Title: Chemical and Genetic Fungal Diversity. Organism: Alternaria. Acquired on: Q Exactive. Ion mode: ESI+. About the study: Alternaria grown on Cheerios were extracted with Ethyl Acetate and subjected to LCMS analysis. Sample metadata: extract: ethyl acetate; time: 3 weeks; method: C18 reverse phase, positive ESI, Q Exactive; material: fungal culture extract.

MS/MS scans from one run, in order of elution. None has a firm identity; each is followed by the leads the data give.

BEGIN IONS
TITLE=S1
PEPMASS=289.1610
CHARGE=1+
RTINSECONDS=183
151.072 80
165.088 98
195.098 100 C7H11N6O+ (loss of C3H10O3)
196.102 4
227.125 6 C8H15N6O2+ (loss of C2H6O2)
257.135 4 C9H17N6O3+ (loss of CH4O)
END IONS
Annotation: Tentatively COCN(CO)c1nc(N)nc(N(COC)COC)n1 (C10H20N6O4, [M+H]+). Class: Organooxygen compounds.
Structure candidates for C10H20N6O4 [M+H]+, most likely first: 0.50 COCN(CO)c1nc(N)nc(N(COC)COC)n1; 0.13 COCNc1nc(NCOC)nc(N(CO)COC)n1; 0.37 something else

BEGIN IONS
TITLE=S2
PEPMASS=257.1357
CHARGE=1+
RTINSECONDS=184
130.065 5
137.059 8
151.072 98
155.070 10
158.117 6
163.073 10 C6H7N6+ (loss of C3H10O3)
165.088 100 C6H9N6+ (loss of C3H8O3)
178.042 6
195.099 35 C7H11N6O+ (loss of C2H6O2)
197.080 4
END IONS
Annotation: Best ion formula, uncertain: C9H17N6O3+.
Structure candidates for C9H16N6O3 [M+H]+, most likely first: 0.11 COCNc1nc(NCC=O)nc(NCOC)n1; 0.05 N-[4,6-bis(methoxymethylamino)-1,3,5-triazin-2-yl]acetamide, COCNc1nc(NCOC)nc(NC(C)=O)n1; 0.84 something else

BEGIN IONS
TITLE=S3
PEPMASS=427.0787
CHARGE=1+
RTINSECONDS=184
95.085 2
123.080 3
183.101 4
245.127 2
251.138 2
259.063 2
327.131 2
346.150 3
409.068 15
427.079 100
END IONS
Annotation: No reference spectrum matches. Formula candidates: C17H19N2O9S+ (76% of fragment height). Precursor loses H2O to 409.068. Low-mass fragments fit 123.080 C8H11O+, 95.085 C7H11+.

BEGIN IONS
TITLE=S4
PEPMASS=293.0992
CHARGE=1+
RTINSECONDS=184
147.044 8 C9H7O2+
179.106 8 C11H15O2+
207.101 10 C12H15O3+ (loss of CH3NaO3)
229.086 8
235.096 35 C13H15O4+ (loss of H3NaO2)
247.094 12 C12H16NaO4+ (loss of CH2O2)
253.107 9 C13H17O5+ (loss of HNaO)
257.080 29
275.090 15
293.100 100 C13H18NaO6+ (precursor)
END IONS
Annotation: Best ion formula, uncertain: C13H18NaO6+.

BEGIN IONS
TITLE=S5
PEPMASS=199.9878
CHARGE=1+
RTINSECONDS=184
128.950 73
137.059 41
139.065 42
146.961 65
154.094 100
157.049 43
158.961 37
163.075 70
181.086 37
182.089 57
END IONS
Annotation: Likely iron adduct ion: FeC5H8N2O3+. This scan alone may not settle the call.

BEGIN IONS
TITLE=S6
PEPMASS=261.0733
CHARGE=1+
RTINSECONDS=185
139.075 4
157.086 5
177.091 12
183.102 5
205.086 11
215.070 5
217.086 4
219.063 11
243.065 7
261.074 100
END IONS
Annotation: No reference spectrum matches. Formula candidates: C12H14NaO5+ (58% of fragment height). Precursor loses C2H2O to 219.063. Low-mass fragments fit 157.086 C8H13O3+.

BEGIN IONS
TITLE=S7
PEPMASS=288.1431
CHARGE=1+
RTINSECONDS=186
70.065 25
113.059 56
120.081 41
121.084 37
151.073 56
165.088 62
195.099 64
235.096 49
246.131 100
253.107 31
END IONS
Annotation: Composition C13H22NO6+; not identified further.

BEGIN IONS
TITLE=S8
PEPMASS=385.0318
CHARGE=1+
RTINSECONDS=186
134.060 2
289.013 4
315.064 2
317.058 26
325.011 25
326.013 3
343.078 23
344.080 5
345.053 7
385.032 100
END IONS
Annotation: Best ion formula, uncertain: C14H16Cl2N2NaO5+. Another ion of the same compound would help confirm this.

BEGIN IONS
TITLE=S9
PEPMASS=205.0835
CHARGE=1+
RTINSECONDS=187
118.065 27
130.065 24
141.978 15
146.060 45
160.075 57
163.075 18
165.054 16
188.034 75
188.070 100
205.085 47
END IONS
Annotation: Best ion formula, uncertain: C10H14NaO3+. This scan alone may not settle the call. Much of the strong signal is not assigned to this ion.

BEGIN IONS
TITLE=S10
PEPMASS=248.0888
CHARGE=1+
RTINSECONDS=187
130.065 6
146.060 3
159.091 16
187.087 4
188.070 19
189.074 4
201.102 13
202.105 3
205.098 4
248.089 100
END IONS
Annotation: Best ion formula, uncertain: C11H15NNaO4+. This scan alone may not settle the call.

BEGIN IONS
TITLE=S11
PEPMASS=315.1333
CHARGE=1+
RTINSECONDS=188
102.091 5 C5H12NO+
120.080 12 C8H10N+
121.084 9
156.138 7
183.101 6 C10H15O3+
211.086 6 C13H11N2O+
239.081 9 C14H11N2O2+ (loss of C3H8O2)
247.087 4 C16H11N2O+ (loss of CH8O3)
283.107 100 C16H15N2O3+ (loss of CH4O)
284.111 11
END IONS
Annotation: Best ion formula, uncertain: C17H19N2O4+.

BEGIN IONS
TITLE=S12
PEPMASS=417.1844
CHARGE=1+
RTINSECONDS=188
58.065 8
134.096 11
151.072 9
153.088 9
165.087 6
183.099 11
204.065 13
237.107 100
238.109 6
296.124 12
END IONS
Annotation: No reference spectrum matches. No confident formula. Low-mass fragments fit 134.096 C9H12N+, 58.065 C3H8N+.

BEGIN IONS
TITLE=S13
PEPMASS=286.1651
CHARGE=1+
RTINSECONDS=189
70.065 23 C4H8N+
98.060 11 C5H8NO+
113.059 20 C6H9O2+
120.080 55 C8H10N+
125.059 11 C7H9O2+
139.075 6 C8H11O2+
163.074 9
181.085 6 C10H13O3+
245.128 100
246.131 9
END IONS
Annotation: Best ion formula, uncertain: C14H24NO5+. This scan alone may not settle the call.

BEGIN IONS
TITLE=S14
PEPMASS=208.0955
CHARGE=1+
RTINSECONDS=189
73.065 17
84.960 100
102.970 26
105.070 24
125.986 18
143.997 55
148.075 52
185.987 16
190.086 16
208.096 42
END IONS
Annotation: Best ion formula, uncertain: C11H14NO3+. This scan alone may not settle the call. Much of the strong signal is not assigned to this ion.

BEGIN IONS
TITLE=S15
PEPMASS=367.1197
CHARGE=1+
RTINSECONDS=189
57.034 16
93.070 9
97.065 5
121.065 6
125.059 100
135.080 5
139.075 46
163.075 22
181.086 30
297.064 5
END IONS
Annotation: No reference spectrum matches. Formula candidates: C12H24NaO11+ (82% of fragment height). Low-mass fragments fit 135.080 C9H11O+, 125.059 C7H9O2+, 121.065 C8H9O+, 97.065 C6H9O+, 93.070 C7H9+, 57.034 C3H5O+.

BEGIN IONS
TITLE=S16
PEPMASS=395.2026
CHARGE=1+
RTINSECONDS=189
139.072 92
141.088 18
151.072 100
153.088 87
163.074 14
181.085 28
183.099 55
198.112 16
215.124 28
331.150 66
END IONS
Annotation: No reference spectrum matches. Formula candidates: C19H32NaO7+ (89% of fragment height).

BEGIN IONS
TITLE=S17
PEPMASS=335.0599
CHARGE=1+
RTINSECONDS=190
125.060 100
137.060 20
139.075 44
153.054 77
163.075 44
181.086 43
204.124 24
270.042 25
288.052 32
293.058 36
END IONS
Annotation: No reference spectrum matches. Formula candidates: C12H15O11+ (64% of fragment height). Assuming C12H15O11+: assigned ions: 153.054 C8H9O3+, 139.075 C8H11O2+, 137.060 C8H9O2+, 125.060 C7H9O2+.

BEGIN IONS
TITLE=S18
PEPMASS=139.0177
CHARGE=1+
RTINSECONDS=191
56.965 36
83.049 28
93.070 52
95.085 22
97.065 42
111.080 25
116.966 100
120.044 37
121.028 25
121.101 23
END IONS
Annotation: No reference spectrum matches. No confident formula.

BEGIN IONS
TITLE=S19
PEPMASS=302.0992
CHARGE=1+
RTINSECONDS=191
138.055 5 C7H8NO2+
151.072 5 C7H12NaO2+
192.102 7 C11H14NO2+
194.117 10 C11H16NO2+
205.047 16 C9H10NaO4+ (loss of C5H7NO)
206.055 13 C9H11NaO4+•
238.107 11 C12H16NO4+ (loss of C2HNaO)
261.075 14 C14H13O5+ (loss of H4NNa)
283.108 5
302.099 100 C14H17NNaO5+ (precursor)
END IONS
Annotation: Likely formula C14H17NO5 ([M+Na]+, ion C14H17NNaO5+).

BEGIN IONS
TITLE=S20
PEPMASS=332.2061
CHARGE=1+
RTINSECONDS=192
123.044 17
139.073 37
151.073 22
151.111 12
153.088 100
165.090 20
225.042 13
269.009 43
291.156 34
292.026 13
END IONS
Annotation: Best ion formula, uncertain: C16H30NO6+. This scan alone may not settle the call. Much of the strong signal is not assigned to this ion.

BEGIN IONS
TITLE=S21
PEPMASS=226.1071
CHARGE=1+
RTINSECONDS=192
81.033 12 C5H5O+
134.096 20 C9H12N+ (loss of C2H4O4)
150.091 100 C9H12NO+ (loss of C2H4O3)
152.107 27 C9H14NO+ (loss of C2H2O3)
163.073 11
180.101 13 C10H14NO2+ (loss of CH2O2)
183.101 12 C10H15O3+ (loss of HNCO)
184.106 47
198.112 23 C10H16NO3+ (loss of CO)
208.096 15 C11H14NO3+ (loss of H2O)
END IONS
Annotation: Likely formula C11H15NO4 ([M+H]+, ion C11H16NO4+).

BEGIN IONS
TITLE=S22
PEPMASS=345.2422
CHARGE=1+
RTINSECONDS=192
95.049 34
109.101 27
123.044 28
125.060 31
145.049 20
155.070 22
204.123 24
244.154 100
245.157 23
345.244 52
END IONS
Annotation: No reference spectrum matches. No confident formula. Low-mass fragments fit 155.070 C8H11O3+, 145.049 C6H9O4+, 125.060 C7H9O2+, 123.044 C7H7O2+, 109.101 C8H13+, 95.049 C6H7O+.

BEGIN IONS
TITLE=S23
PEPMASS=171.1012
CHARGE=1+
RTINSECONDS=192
55.054 59 C4H7+
81.070 52 C6H9+ (loss of C3H6O3)
89.071 53
97.101 46 C7H13+ (loss of C2H2O3)
107.085 100 C8H11+ (loss of CH2O2 + H2O)
125.096 56 C8H13O+ (loss of CH2O2)
136.028 73
148.977 72
153.091 66 C9H13O2+ (loss of H2O)
171.101 67 C9H15O3+ (precursor)
END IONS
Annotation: Likely formula C9H14O3 ([M+H]+, ion C9H15O3+).

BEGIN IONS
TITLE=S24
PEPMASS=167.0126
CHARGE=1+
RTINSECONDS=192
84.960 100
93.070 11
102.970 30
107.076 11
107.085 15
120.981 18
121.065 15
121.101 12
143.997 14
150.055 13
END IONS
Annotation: Likely inorganic or metal-containing ion. This scan alone may not settle the call.

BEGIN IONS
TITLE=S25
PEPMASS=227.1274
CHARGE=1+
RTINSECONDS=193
111.044 8 C6H7O2+
121.101 5
150.091 18
153.047 9
167.070 7 C9H11O3+ (loss of C3H8O)
167.106 5 C10H15O2+ (loss of C2H4O2)
181.078 4
191.106 15 C12H15O2+ (loss of 2 H2O)
209.117 5 C12H17O3+ (loss of H2O)
227.127 100 C12H19O4+ (precursor)
END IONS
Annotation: Best ion formula, uncertain: C12H19O4+.

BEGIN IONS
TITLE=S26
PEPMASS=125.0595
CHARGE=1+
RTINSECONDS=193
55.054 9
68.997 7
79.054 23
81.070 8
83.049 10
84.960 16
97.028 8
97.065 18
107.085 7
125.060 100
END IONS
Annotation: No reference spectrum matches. No confident formula. Precursor loses CO to 97.065, C2H4 to 97.028, C2H2O to 83.049, CH2O2 to 79.054. Low-mass fragments fit 97.065 C6H9O+, 97.028 C5H5O2+, 83.049 C5H7O+, 81.070 C6H9+, 79.054 C6H7+, 55.054 C4H7+.

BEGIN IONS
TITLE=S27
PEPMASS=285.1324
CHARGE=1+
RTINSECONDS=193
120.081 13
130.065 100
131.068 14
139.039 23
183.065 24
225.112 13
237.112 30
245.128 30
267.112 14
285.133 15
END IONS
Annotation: Likely calcium adduct ion: CaC8H25N2O6+.

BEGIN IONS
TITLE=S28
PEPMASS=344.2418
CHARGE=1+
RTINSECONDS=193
95.049 9 C6H7O+
101.023 8 C4H5O3+
102.091 8 C5H12NO+
109.101 16 C8H13+
123.044 10 C7H7O2+
125.059 10 C7H9O2+
145.049 8 C6H9O4+
204.123 17 C9H18NO4+
244.154 70 C12H22NO4+
344.242 100 C18H34NO5+ (precursor)
END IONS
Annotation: Likely formula C18H33NO5 ([M+H]+, ion C18H34NO5+). Class: Fatty Acyls. This scan alone may not settle the call.
Structure candidates for C18H33NO5 [M+H]+, most likely first: 0.07 CC(C)OC(=O)CCC(=O)OCCN1C(C)(C)CC(O)CC1(C)C (in silico); 0.05 COC(C)C(=O)CCC(=O)OCCN1C(C)(C)CC(O)CC1(C)C; 0.04 CCCOC(=O)CCC(=O)OCCN1C(C)(C)CC(O)CC1(C)C (in silico); 0.84 something else

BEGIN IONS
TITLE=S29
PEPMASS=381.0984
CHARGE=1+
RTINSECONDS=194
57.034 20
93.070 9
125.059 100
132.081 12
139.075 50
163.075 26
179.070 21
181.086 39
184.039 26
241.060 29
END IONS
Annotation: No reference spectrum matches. Formula candidates: C20H18N2O4P+ (94% of fragment height); C17H18N4NaO3S+ (97% of fragment height). Low-mass fragments fit 132.081 C9H10N+, 125.059 C7H9O2+, 93.070 C7H9+, 57.034 C3H5O+.

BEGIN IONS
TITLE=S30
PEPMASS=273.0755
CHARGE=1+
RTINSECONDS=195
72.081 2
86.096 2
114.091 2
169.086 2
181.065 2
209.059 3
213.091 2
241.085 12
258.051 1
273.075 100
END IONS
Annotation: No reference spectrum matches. No confident formula. Precursor loses CH2O2 + H2O to 209.059. Low-mass fragments fit 114.091 C6H12NO+, 86.096 C5H12N+, 72.081 C4H10N+.

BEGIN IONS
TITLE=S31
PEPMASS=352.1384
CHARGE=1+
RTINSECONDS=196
123.044 30 C7H7O2+
139.072 100
151.072 19
153.088 71
165.089 20
183.099 23
209.059 17 C14H9O2+
241.085 78 C15H13O3+
299.091 46 C17H15O5+ (loss of 2 H2O + NH3)
317.101 64 C17H17O6+ (loss of H2O + NH3)
END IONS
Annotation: Likely formula C17H18O7 ([M+NH4]+, ion C17H22NO7+).

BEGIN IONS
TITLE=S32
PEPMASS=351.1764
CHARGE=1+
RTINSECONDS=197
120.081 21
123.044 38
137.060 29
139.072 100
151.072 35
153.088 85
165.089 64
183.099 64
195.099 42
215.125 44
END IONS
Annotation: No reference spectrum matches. No confident formula. Low-mass fragments fit 137.060 C8H9O2+, 123.044 C7H7O2+, 120.081 C8H10N+.

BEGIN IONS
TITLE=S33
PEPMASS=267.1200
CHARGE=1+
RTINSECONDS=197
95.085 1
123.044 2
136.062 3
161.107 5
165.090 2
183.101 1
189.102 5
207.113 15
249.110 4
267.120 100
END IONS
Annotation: Composition C12H20NaO5+; not identified further. Another ion of the same compound would help confirm this.

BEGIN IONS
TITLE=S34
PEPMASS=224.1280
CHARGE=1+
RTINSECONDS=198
55.054 3
111.044 11 C6H7O2+
123.044 3
165.090 11 C10H13O2+ (loss of C2H5NO)
183.101 100 C10H15O3+ (loss of C2H3N)
184.104 7
END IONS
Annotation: Composition C12H18NO3+; not identified further. This scan alone may not settle the call.
